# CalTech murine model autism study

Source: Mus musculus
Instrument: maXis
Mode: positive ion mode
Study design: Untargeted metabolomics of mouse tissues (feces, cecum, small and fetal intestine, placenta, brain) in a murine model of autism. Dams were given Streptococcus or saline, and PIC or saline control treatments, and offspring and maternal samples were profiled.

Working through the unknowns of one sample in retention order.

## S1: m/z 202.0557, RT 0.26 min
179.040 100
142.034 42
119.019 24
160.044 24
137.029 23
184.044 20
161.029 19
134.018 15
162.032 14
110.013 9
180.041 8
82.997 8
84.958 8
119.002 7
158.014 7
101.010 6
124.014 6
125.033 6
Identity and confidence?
Precursor loses C2H2O to 160.044, C2H4O2 to 142.034. No confident formula. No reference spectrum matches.

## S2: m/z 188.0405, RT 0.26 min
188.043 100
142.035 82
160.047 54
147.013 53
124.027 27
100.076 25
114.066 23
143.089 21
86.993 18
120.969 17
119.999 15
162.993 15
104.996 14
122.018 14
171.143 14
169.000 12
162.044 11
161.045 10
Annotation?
Precursor loses CO to 160.047, CH2O2 to 142.035. No confident formula. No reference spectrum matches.

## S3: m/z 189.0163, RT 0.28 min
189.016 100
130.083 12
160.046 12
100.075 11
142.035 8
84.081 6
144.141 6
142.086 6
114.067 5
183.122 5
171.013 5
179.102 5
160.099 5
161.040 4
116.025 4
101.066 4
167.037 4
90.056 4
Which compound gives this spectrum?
No confident formula. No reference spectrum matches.
